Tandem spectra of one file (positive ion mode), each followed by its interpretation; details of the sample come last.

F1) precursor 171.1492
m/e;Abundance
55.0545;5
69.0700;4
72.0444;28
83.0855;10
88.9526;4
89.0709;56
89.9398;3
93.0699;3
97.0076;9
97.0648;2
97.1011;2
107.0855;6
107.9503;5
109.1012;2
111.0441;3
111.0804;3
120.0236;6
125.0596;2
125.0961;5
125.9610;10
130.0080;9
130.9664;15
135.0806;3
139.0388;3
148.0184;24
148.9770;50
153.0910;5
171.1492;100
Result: [M+H]+ of C9H18N2O; a weak lead is 3-Cyclohexyl-1,1-dimethylurea, CN(C)C(=O)NC1CCCCC1 or something close to it. tR 102 s.

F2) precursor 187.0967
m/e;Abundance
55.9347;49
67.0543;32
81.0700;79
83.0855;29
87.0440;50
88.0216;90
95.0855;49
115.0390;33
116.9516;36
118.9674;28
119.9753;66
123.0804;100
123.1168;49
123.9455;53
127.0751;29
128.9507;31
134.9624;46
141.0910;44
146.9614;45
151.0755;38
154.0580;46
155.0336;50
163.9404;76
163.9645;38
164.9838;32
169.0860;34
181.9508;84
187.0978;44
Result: C9H15O4+; most likely C9H14O4 as [M+H]+. No structure assigned. Some main peaks are unassigned, so the spectrum may be mixed. tR 102 s.

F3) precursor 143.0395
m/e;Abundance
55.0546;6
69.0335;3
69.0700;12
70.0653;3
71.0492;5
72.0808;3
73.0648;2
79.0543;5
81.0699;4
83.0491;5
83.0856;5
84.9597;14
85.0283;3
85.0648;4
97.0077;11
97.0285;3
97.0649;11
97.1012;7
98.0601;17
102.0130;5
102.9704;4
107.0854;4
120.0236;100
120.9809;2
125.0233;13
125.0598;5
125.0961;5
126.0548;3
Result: Small ions: 98.0601 C5H8NO+, 97.0649 C6H9O+, 69.0700 C5H9+. tR 102 s.

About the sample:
Instrument: Q Exactive
Run type: pooled QC
Method: C18 positive ESI Q Exactive Plus
Title: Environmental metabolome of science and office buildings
